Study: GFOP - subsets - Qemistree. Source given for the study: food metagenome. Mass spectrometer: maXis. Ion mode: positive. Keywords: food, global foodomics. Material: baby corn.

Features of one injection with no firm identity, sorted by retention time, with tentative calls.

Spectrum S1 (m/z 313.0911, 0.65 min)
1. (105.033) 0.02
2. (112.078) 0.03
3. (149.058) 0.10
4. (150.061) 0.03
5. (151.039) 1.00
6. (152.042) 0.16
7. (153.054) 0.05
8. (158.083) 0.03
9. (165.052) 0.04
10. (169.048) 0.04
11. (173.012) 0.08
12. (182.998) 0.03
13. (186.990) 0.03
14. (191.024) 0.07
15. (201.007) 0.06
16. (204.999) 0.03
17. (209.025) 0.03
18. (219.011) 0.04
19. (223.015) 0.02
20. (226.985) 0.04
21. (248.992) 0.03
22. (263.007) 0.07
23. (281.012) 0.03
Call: Ion formula probably C12H18NaO8+. A better scan would help confirm this. (p = 0.65).
Fragment ions: 149.058: C7H10NaO2+; 151.039: C8H7O3+; 153.054: C8H9O3+; 169.048: C6H10NaO4+
Possible structures for C12H18O8 [M+Na]+ (probability): 2,5-dimethyl-4-hydroxy-3(2H)-furanone beta-glucopyranoside, CC1=C(OC2OC(CO)C(O)C(O)C2O)C(=O)C(C)O1 (0.29); CC1=C(OC2OC(CO)C(O)C(O)C2O)OC(C)C1=O (0.05); CC1=C(OC2OC(CO)C(O)C(O)C2O)C(=O)OC1C (0.04); not listed (0.62)

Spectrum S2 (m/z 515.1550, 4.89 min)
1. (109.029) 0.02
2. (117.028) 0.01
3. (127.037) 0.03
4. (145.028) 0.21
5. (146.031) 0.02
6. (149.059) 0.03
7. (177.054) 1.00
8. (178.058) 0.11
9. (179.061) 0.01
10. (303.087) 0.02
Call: Ion formula probably C26H27O11+. Class: Cinnamic acids and derivatives. (p = 0.90).
Fragment ions: 145.028: C9H5O2+; 177.054: C10H9O3+

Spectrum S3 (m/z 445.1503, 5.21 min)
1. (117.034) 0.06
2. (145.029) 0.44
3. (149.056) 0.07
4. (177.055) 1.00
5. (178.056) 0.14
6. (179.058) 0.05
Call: [M+H]+ of C23H24O9; best candidate, uncertain: Diferuloyl glycerol, COc1cc(C=CC(=O)OCC(O)COC(=O)C=Cc2ccc(O)c(OC)c2)ccc1O. Class: Cinnamic acids and derivatives. (p = 0.61).
Fragment ions: 117.034: C8H5O+; 145.029: C9H5O2+; 177.055: C10H9O3+
Possible structures for C23H24O9 [M+H]+ (probability): Diferuloyl glycerol, COc1cc(C=CC(=O)OCC(O)COC(=O)C=Cc2ccc(O)c(OC)c2)ccc1O (0.61); 1,2-diferuloyl-glycerol, COc1cc(C=CC(=O)OCC(CO)OC(=O)C=Cc2ccc(O)c(OC)c2)ccc1O (0.26); not listed (0.13)

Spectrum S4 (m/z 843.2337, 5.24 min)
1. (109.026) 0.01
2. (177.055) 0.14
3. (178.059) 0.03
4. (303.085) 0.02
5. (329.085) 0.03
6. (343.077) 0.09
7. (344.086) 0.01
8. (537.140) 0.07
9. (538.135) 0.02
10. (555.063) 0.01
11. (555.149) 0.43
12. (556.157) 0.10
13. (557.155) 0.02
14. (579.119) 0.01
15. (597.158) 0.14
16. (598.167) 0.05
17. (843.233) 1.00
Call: Tentatively COc1cc(C=CC(=O)OCC2OC(COC(C)=O)(OC3OC(COC(C)=O)C(O)C(O)C3OC(C)=O)C(OC(=O)C=Cc3ccc(O)c(OC)c3)C2O)ccc1O or a related isomer (C38H44O20, [M+Na]+). (p = 0.52).
Fragment ions: 177.055: C10H9O3+; 843.233: precursor
Possible structures for C38H44O20 [M+Na]+ (probability): Smiglaside C (Not validated), COc1cc(C=CC(=O)OCC2OC(CO)(OC3OC(COC(C)=O)C(OC(C)=O)C(O)C3OC(C)=O)C(OC(=O)C=Cc3ccc(O)c(OC)c3)C2O)ccc1O (0.30); COc1cc(C=CC(=O)OCC2OC(COC(C)=O)(OC3OC(COC(C)=O)C(O)C(O)C3OC(C)=O)C(OC(=O)C=Cc3ccc(O)c(OC)c3)C2O)ccc1O (0.20); not listed (0.50)

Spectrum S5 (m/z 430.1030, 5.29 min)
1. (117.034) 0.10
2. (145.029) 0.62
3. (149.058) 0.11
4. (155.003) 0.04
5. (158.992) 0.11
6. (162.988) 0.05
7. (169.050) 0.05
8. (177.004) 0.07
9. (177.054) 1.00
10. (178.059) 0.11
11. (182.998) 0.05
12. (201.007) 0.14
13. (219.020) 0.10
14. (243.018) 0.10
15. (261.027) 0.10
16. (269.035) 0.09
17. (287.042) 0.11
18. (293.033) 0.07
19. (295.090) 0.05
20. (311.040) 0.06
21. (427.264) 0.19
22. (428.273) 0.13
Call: Not annotated.

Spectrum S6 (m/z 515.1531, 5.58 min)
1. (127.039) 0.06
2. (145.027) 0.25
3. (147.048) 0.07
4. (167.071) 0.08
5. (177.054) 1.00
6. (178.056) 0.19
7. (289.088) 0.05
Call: Ion C26H27O11+, likely [M+H]+ of C26H26O11; structure open. Class: Cinnamic acids and derivatives. (p = 0.70).
Fragment ions: 127.039: C6H7O3+; 167.071: C9H11O3+; 177.054: C10H9O3+
Possible structures for C26H28O12 [M+H-H2O]+ (probability): COc1cc(C=CC(=O)OC2C(O)C(O)C(O)C(OC(=O)C=Cc3ccc(O)c(OC)c3)C2O)ccc1O (0.09); COc1cc(C=CC(=O)OC2C(O)C(O)C(OC(=O)C=Cc3ccc(O)c(OC)c3)C(O)C2O)ccc1O (0.06); not listed (0.85)

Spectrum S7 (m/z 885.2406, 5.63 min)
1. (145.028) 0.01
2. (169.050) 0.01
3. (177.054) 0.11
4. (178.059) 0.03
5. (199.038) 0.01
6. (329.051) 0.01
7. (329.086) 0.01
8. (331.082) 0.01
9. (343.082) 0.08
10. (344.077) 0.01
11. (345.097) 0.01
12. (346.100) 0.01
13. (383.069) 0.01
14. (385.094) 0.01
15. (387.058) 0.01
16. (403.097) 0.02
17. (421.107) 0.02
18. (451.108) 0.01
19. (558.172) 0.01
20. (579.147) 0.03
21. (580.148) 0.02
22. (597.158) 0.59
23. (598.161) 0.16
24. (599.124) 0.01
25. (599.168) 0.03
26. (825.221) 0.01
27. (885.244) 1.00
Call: Tentatively COc1cc(C=CC(=O)OCC2OC(COC(C)=O)(OC3OC(COC(C)=O)C(OC(C)=O)C(O)C3OC(C)=O)C(OC(=O)C=Cc3ccc(O)c(OC)c3)C2O)ccc1O or a related isomer (C40H46O21, [M+Na]+). Class: Carboxylic acids and derivatives. (p = 0.65).
Fragment ions: 177.054: C10H9O3+; 343.082: C18H15O7+; 599.168: C19H35O21+; 885.244: precursor
Possible structures for C40H46O21 [M+Na]+ (probability): COc1cc(C=CC(=O)OCC2OC(COC(C)=O)(OC3OC(COC(C)=O)C(OC(C)=O)C(O)C3OC(C)=O)C(OC(=O)C=Cc3ccc(O)c(OC)c3)C2O)ccc1O (0.65); COc1cc(C=CC(=O)OCC2OC(COC(C)=O)(OC3OC(COC(C)=O)C(OC(C)=O)C(OC(C)=O)C3O)C(OC(=O)C=Cc3ccc(O)c(OC)c3)C2O)ccc1O (0.13); COc1cc(C=CC(=O)OCC2OC(COC(C)=O)(OC3OC(COC(C)=O)C(O)C(OC(C)=O)C3OC(C)=O)C(OC(=O)C=Cc3ccc(O)c(OC)c3)C2O)ccc1O (0.13); COc1cc(C=CC(=O)OCC2OC(CO)(OC3OC(COC(C)=O)C(OC(C)=O)C(OC(C)=O)C3OC(C)=O)C(OC(=O)C=Cc3ccc(O)c(OC)c3)C2O)ccc1O (0.04); not listed (0.05)

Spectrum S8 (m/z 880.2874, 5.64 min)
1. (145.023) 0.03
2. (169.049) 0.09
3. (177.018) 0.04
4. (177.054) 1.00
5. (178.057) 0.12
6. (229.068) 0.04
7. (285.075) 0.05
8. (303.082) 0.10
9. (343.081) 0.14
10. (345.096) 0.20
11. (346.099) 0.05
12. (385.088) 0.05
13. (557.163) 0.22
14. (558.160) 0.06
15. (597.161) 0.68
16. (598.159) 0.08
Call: Tentatively COc1cc(C=CC(=O)OCC2OC(COC(C)=O)(OC3OC(COC(C)=O)C(OC(C)=O)C(O)C3OC(C)=O)C(OC(=O)C=Cc3ccc(O)c(OC)c3)C2O)ccc1O or a related isomer (C40H46O21, [M+NH4]+). Class: Carboxylic acids and derivatives. This ion alone may not settle the call. (p = 0.60).
Fragment ions: 169.049: C8H9O4+; 177.054: C10H9O3+; 285.075: C16H13O5+; 343.081: C18H15O7+; 345.096: C18H17O7+; 557.163: C28H29O12+; 558.160: C27H28NO12+; 597.161: C30H29O13+; 598.159: C22H32NO18+

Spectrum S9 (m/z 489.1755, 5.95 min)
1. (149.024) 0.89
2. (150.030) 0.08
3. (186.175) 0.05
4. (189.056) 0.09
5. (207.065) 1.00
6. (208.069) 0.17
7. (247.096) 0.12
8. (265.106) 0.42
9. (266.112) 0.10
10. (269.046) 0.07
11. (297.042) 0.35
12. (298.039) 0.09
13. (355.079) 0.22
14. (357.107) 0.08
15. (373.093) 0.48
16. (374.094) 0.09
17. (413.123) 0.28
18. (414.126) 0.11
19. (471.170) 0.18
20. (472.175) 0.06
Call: Ion formula probably C25H29O10+. Class: Carboxylic acids and derivatives. (p = 0.78).
Fragment ions: 149.024: C8H5O3+; 189.056: C11H9O3+; 207.065: C11H11O4+; 247.096: C14H15O4+; 265.106: C14H17O5+; 269.046: C15H9O5+; 355.079: C19H15O7+; 373.093: C19H17O8+; 413.123: C22H21O8+ (loss of C3H8O2)
Possible structures for C25H28O10 [M+H]+ (probability): CC(O)COC(=O)c1ccc(C(=O)OCC(C)OC(=O)c2ccc(C(=O)OCC(C)O)cc2)cc1 (0.11); not listed (0.89)

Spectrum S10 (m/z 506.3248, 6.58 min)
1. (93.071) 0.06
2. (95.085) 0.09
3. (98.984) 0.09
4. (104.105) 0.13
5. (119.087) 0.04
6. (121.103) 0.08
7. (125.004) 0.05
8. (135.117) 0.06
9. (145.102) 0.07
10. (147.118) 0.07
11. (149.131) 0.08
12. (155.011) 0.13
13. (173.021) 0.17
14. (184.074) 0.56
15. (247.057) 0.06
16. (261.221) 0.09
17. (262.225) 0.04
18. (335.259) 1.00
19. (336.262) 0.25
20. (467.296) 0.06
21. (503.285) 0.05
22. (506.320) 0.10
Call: Tentatively the lipid LPE 20:2 (C25H48NO7P, [M+H]+). (p = 0.58).
Fragment ions: 93.071: C7H9+; 95.085: C7H11+; 98.984: H4O4P+; 135.117: C10H15+; 173.021: C3H10O6P+; 184.074: C5H15NO4P+; 261.221: C18H29O+; 335.259: C21H35O3+; 506.320: precursor

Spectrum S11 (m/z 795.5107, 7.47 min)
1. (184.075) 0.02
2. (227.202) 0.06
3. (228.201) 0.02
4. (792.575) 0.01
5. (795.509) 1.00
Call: Ion formula probably C38H76NaO15+. This ion alone may not settle the call.

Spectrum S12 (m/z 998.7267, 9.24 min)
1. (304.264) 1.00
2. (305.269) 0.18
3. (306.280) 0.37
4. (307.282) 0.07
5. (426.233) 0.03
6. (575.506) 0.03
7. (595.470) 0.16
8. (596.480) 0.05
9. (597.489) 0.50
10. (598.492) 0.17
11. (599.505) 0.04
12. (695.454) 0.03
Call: Ion C59H101NO9P+, likely [M+H]+ of C59H100NO9P; structure open. Class: Glycerophospholipids. (p = 0.87).
Fragment ions: 304.264: C20H34NO+; 306.280: C20H36NO+; 597.489: C39H65O4+
Possible structures for C59H100NO9P [M+H]+ (probability): CCC=CCC=CCC=CCCCCCCCC(=O)NCCOP(=O)(O)OCC(COC(=O)CCCCCCCC=CCC=CCCCCC)OC(=O)CCCCCCCC=CCC=CCC=CCC (0.10); not listed (0.90)
